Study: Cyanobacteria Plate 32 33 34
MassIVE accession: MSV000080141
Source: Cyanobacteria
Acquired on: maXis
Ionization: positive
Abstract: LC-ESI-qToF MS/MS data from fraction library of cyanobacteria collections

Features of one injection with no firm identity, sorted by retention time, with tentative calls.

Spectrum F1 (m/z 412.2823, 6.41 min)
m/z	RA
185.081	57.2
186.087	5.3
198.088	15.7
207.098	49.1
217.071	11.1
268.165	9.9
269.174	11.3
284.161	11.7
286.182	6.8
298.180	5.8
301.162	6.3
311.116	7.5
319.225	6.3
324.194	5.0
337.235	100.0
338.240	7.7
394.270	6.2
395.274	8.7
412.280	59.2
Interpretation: Tentative formulas, best first: C21H38N3O5+ (79% of fragment height).

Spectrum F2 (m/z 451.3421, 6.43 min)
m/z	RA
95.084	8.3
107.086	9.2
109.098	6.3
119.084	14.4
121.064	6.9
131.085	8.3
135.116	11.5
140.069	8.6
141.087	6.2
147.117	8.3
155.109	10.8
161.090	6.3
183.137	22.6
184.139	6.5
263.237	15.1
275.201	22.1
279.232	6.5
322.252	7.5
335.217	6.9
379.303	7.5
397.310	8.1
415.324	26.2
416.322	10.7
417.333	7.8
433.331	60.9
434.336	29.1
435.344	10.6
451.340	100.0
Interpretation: Tentative composition C27H47O5+.
Assigned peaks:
- 451.340 precursor
- 433.331 C27H45O4+
- 397.310 C27H41O2+
- 322.252 C20H34O3+•
- 279.232 C18H31O2+
- 275.201 C18H27O2+
- 263.237 C18H31O+
- 183.137 C11H19O2+
- 147.117 C11H15+
- 135.116 C10H15+
- 131.085 C10H11+
- 107.086 C8H11+

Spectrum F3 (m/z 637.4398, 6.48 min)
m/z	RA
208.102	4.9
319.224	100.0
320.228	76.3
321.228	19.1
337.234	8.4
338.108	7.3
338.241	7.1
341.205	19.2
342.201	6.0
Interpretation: Tentative composition C35H61N2O8+. This scan alone may not settle the call.
Assigned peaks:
- 341.205 C17H29N2O5+
- 337.234 C15H33N2O6+
- 319.224 C15H31N2O5+

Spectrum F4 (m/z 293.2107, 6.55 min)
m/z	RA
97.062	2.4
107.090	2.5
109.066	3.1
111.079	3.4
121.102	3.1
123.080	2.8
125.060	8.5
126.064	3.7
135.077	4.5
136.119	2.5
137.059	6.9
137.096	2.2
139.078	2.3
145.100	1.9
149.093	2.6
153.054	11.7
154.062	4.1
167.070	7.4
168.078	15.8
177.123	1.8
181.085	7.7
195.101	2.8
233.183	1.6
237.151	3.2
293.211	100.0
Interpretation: Tentative composition C18H29O3+.
Chance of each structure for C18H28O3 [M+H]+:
- 4-hydroxy-3,5-dimethyl-6-undec-10-enylpyran-2-one, C=CCCCCCCCCCc1oc(=O)c(C)c(O)c1C 0.09
- CCCCCC(C)=CCc1oc(=O)c(C)c(O)c1CCC 0.08
- CCCCc1c(O)c(CC=C(C)CC)c(C)c(O)c1OC 0.04
- not listed 0.79
Assigned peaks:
- 293.211 precursor
- 195.101 C11H15O3+
- 181.085 C10H13O3+
- 168.078 C9H12O3+•
- 167.070 C9H11O3+
- 154.062 C8H10O3+•
- 153.054 C8H9O3+
- 137.096 C9H13O+
- 137.059 C8H9O2+
- 125.060 C7H9O2+
- 123.080 C8H11O+
- 121.102 C9H13+
- 111.079 C7H11O+

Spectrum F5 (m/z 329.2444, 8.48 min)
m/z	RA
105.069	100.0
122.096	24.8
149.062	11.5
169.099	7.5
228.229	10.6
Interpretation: Tentative composition C20H34NaO2+. This scan alone may not settle the call.
Chance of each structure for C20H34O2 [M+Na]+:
- mestanolone m, CC12CCC(O)CC1CCC1C2CCC2(C)C1CCC2(C)O 0.25
- not listed 0.75
Assigned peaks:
- 105.069 C8H9+

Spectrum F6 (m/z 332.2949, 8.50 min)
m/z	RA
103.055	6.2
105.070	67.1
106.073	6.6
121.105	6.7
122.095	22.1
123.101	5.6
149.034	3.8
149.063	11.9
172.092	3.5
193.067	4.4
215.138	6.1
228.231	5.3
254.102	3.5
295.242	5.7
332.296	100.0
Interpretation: [M+H]+ of C22H37NO; probably phenylethylamide 331, CCCCCCCCCCCCCC(=O)NCCc1ccccc1 or a near isomer. This scan alone may not settle the call.
Chance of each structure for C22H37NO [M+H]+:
- phenylethylamide 331, CCCCCCCCCCCCCC(=O)NCCc1ccccc1 0.33
- not listed 0.67
Assigned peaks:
- 332.296 precursor
- 228.231 C14H30NO+
- 122.095 C8H12N+
- 105.070 C8H9+
- 103.055 C8H7+

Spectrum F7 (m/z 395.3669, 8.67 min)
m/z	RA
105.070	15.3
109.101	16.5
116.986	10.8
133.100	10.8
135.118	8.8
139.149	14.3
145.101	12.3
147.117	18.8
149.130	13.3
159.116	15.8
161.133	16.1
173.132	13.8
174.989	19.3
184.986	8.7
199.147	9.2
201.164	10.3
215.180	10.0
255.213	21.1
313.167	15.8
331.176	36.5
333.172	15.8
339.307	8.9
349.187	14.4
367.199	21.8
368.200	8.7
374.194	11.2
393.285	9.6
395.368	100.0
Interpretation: Low-mass fragments fit 173.132 C13H17+, 161.133 C12H17+, 159.116 C12H15+, 147.117 C11H15+, 145.101 C11H13+, 139.149 C10H19+, 135.118 C10H15+, 109.101 C8H13+, 105.070 C8H9+.

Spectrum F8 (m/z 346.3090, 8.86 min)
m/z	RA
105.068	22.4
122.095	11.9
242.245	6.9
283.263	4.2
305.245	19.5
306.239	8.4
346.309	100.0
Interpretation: Tentative composition C23H40NO+.

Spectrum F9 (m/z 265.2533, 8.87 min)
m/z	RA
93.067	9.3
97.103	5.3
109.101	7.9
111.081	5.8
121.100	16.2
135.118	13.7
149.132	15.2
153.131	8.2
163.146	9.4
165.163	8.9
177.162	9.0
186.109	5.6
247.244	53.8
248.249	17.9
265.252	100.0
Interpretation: Composition C18H33O+; not identified further. This scan alone may not settle the call.

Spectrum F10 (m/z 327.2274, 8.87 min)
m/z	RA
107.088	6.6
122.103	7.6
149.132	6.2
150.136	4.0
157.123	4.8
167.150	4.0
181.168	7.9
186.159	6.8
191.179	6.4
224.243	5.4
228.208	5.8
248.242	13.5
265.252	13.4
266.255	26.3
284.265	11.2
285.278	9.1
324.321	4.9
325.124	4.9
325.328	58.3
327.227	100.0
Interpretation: Precursor loses C6H10O4 to 181.168. Low-mass fragments fit 157.123 C9H17O2+, 149.132 C11H17+.

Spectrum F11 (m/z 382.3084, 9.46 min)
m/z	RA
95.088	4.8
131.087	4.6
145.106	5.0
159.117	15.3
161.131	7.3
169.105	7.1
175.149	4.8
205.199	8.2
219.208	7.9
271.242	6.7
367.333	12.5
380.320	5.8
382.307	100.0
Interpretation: Tentative composition C24H41NNaO+. This scan alone may not settle the call.

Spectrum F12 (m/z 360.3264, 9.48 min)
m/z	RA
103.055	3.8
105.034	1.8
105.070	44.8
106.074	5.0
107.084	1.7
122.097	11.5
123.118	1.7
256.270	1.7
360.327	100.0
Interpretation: [M+H]+ of C24H41NO; probably C16 0 N-Acyl 2-phenylethylamine, CCCCCCCCCCCCCCCC(=O)NCCc1ccccc1 or a near isomer.
Chance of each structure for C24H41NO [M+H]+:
- C16 0 N-Acyl 2-phenylethylamine, CCCCCCCCCCCCCCCC(=O)NCCc1ccccc1 0.80
- not listed 0.20
Assigned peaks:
- 360.327 precursor
- 122.097 C8H12N+
- 105.070 C8H9+
- 103.055 C8H7+

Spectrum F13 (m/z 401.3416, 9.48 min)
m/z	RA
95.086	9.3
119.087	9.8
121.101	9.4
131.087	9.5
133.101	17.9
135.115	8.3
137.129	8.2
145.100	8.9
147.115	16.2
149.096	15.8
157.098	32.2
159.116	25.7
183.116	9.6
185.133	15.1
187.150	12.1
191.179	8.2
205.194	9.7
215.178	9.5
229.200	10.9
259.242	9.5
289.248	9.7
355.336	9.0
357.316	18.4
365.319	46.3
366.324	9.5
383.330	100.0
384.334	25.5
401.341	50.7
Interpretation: Ion C27H45O2+, likely [M+H]+ of C27H44O2; structure open.
Chance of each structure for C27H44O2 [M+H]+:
- alfacalcidol, C=C1C(=CC=C2CCCC3(C)C2CCC3C(C)CCCC(C)C)CC(O)CC1O 0.39
- 7-Dehydrocholesterol 5,6-oxide, CC(C)CCCC(C)C1CCC2C3=CC4OC45CC(O)CCC5(C)C3CCC21C 0.08
- Cholesta-5,7-diene-1,3-diol, CC(C)CCCC(C)C1CCC2C3=CC=C4CC(O)CC(O)C4(C)C3CCC21C 0.05
- CC(C)CCCC(C)C1CCC2C3C(C=O)=C4CC(O)CCC4(C)C3CCC12C 0.04
- CC(C)CCCC(C)C1CC2OC23C2CC=C4CC(O)CCC4(C)C2CCC13C 0.03
- not listed 0.41
Assigned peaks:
- 401.341 precursor
- 383.330 C27H43O+
- 365.319 C27H41+
- 357.316 C25H41O+
- 355.336 C26H43+
- 259.242 C19H31+
- 205.194 C15H25+
- 191.179 C14H23+
- 185.133 C14H17+
- 183.116 C14H15+
- 159.116 C12H15+
- 149.096 C10H13O+
- 133.101 C10H13+
- 121.101 C9H13+
- 95.086 C7H11+

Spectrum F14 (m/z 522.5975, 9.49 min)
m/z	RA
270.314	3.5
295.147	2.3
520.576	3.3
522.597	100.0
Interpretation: Tentative composition C36H76N+. This scan alone may not settle the call.

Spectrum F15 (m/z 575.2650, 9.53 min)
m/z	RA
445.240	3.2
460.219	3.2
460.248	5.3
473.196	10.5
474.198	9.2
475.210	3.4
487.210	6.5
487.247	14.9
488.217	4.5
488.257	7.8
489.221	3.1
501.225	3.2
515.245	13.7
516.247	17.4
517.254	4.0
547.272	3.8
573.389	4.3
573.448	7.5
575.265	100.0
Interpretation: Precursor loses CO to 547.272, C2H4O2 to 515.245.

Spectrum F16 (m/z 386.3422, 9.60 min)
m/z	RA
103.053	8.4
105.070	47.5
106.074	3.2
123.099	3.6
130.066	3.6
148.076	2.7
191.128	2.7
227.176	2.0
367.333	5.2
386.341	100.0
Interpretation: Composition C26H44NO+; not identified further. This scan alone may not settle the call.
Assigned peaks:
- 386.341 precursor
- 148.076 C9H10NO+
- 130.066 C9H8N+
- 105.070 C8H9+
- 103.053 C8H7+

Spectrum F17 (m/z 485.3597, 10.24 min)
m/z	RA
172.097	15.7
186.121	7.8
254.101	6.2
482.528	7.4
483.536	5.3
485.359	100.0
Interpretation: Tentative composition C29H50NaO4+. This ion alone may not settle the call.

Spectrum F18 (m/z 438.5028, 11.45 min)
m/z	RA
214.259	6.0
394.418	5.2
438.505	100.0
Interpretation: Tentative composition C30H64N+. This scan alone may not settle the call.

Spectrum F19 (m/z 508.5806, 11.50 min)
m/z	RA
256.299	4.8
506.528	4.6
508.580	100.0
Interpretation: Tentative composition C35H74N+.
Assigned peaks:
- 508.580 precursor
- 256.299 C17H38N+

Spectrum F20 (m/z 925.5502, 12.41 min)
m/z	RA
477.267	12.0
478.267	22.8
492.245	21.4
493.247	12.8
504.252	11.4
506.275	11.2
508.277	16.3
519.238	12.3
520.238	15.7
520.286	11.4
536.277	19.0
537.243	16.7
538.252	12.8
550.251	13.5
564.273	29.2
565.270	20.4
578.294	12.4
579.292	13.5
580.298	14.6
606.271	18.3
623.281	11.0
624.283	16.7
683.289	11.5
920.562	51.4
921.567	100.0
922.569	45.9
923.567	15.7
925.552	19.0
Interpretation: Tentative composition C55H74N4NaO7+. This scan alone may not settle the call.
Assigned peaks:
- 925.552 precursor
- 683.289 C41H42NNaO7+•
- 624.283 C38H39N3NaO4+
- 623.281 C34H40N4NaO6+
- 606.271 C38H37N3NaO3+
- 520.286 C35H38NO3+
